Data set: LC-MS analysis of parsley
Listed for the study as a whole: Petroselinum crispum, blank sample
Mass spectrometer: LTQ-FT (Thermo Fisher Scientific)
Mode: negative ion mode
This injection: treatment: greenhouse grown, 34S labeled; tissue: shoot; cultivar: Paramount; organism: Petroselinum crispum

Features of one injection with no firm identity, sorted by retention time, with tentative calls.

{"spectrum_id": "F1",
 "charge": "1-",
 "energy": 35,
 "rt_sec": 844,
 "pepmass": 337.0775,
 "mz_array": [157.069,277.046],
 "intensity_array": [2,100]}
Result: Ion formula probably C12H17O11-. This scan alone may not settle the call. Some main peaks are unassigned, so the spectrum may be mixed.

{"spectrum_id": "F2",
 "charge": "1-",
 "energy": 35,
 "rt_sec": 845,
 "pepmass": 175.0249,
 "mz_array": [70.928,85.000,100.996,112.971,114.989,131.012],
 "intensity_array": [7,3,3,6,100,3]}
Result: Ion formula probably C6H7O6-. Some main peaks are unassigned, so the spectrum may be mixed.

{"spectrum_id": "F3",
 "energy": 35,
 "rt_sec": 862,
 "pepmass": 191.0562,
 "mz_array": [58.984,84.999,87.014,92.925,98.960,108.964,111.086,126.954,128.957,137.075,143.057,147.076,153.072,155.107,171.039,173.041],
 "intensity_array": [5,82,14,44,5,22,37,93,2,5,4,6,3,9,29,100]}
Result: Likely formula C7H12O6 ([M-H]-, ion C7H11O6-). Some main peaks are unassigned, so the spectrum may be mixed.

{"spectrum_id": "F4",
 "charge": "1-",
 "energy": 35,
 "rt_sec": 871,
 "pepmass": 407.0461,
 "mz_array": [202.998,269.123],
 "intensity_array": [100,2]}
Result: Tentative formulas, best first: C14H15O14- (53% of fragment height). Top candidate: [M-H]- of C14H16O14. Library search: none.

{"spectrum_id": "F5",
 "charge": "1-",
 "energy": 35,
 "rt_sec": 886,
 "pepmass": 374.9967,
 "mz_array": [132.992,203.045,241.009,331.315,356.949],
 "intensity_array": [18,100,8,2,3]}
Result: Reads as inorganic or metal-containing ion. This scan alone may not settle the call. (p = 0.78)

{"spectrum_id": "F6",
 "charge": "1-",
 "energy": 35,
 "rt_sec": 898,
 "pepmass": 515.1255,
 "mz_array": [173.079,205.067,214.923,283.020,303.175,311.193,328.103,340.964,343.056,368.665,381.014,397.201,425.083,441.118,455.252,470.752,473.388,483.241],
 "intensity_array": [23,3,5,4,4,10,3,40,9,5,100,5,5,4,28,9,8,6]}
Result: Ion formula probably C18H27O17-. This ion alone may not settle the call.

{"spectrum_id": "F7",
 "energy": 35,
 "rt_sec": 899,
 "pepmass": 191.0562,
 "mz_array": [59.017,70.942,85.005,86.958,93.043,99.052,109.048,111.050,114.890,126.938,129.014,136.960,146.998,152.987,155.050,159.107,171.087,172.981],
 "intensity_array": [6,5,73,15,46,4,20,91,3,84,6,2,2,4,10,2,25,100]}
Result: Ion formula probably C7H11O6-. This scan alone may not settle the call. Some main peaks are unassigned, so the spectrum may be mixed.

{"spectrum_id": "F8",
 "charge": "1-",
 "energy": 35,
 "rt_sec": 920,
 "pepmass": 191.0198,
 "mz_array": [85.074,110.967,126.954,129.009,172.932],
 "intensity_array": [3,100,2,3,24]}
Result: Reads as inorganic or metal-containing ion. (p = 0.80)

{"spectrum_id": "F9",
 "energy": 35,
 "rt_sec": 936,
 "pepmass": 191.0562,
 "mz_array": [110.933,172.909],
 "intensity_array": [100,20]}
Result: Ion formula probably C7H11O6-. Some main peaks are unassigned, so the spectrum may be mixed. The spectrum may be mixed.

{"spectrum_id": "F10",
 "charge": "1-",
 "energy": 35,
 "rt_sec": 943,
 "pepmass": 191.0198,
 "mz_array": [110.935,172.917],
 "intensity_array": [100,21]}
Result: Reads as inorganic or metal-containing ion. (p = 0.80)

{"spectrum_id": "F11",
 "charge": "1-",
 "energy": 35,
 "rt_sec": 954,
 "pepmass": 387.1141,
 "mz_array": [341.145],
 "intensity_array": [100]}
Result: Ion formula probably C13H23O13-. This ion alone may not settle the call. Some main peaks are unassigned, so the spectrum may be mixed.

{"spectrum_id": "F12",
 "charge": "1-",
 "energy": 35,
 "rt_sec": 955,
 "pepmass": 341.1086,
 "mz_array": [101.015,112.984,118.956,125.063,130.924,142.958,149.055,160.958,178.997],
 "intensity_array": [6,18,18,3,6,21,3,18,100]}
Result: Ion formula probably C12H21O11-. This scan alone may not settle the call. Some main peaks are unassigned, so the spectrum may be mixed.

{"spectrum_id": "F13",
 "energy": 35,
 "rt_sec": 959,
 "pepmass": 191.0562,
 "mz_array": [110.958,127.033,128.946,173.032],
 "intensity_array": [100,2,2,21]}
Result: Ion formula probably C7H11O6-. This scan alone may not settle the call. Some main peaks are unassigned, so the spectrum may be mixed. The spectrum may be mixed.

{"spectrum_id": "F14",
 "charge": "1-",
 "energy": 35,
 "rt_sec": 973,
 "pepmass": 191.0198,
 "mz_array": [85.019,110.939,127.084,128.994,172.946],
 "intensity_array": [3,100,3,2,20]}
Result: The ion is C6H7O7-. This scan alone may not settle the call. Some main peaks are unassigned, so the spectrum may be mixed.

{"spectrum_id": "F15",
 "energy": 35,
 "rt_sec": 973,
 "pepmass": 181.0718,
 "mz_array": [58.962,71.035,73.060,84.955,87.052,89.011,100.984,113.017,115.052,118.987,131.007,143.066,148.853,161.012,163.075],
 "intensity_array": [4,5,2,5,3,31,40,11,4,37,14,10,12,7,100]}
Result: Ion formula probably C6H13O6-. This scan alone may not settle the call. Some main peaks are unassigned, so the spectrum may be mixed.

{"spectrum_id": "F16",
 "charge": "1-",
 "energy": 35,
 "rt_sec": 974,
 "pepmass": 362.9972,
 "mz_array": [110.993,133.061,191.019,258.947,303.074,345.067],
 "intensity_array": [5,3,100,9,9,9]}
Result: Reads as inorganic or metal-containing ion. This scan alone may not settle the call. (p = 0.78)

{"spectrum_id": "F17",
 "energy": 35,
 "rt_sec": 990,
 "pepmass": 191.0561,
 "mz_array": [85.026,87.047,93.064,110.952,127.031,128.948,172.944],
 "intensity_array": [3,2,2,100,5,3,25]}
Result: Ion formula probably C7H11O6-. This scan alone may not settle the call. Some main peaks are unassigned, so the spectrum may be mixed. The spectrum may be mixed.

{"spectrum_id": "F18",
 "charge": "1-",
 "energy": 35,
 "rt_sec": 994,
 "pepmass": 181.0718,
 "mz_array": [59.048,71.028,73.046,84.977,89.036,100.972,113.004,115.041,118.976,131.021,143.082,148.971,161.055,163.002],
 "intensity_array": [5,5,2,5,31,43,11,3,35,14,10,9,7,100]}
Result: Ion formula probably C6H13O6-. Some main peaks are unassigned, so the spectrum may be mixed.

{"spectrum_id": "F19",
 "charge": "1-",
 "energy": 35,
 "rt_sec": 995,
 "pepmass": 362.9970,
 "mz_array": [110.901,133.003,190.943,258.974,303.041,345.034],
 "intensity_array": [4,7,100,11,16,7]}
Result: Reads as inorganic or metal-containing ion. (p = 0.65)

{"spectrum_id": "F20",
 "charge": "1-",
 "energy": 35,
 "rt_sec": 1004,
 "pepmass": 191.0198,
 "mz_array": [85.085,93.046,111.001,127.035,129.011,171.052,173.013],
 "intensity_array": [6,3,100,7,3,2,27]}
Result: Ion formula probably C6H7O7-. This scan alone may not settle the call. Some main peaks are unassigned, so the spectrum may be mixed.

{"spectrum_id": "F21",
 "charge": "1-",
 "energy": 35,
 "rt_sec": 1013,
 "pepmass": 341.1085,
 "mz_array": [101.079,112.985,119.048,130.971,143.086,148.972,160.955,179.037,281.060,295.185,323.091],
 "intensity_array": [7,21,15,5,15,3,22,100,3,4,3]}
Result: Ion formula probably C12H21O11-. This scan alone may not settle the call. Some main peaks are unassigned, so the spectrum may be mixed.

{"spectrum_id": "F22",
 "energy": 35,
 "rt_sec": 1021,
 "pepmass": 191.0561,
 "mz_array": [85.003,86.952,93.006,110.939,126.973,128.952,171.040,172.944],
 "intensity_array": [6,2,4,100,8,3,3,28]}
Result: Ion formula probably C7H11O6-. Some main peaks are unassigned, so the spectrum may be mixed. The spectrum may be mixed.

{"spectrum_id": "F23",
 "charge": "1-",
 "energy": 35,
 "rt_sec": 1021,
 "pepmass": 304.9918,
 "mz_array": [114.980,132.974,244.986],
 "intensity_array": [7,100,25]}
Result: Reads as inorganic or metal-containing ion. This scan alone may not settle the call. (p = 0.78)

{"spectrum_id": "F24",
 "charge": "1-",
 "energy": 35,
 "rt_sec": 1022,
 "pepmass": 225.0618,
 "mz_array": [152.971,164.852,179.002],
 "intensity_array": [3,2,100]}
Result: The ion is C7H13O8-. This scan alone may not settle the call. Some main peaks are unassigned, so the spectrum may be mixed.

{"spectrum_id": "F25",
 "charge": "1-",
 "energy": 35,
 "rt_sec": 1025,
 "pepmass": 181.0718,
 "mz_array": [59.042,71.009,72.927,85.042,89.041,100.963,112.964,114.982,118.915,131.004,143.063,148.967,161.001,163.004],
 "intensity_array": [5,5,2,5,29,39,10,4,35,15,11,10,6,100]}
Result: Ion formula probably C6H13O6-. Some main peaks are unassigned, so the spectrum may be mixed.
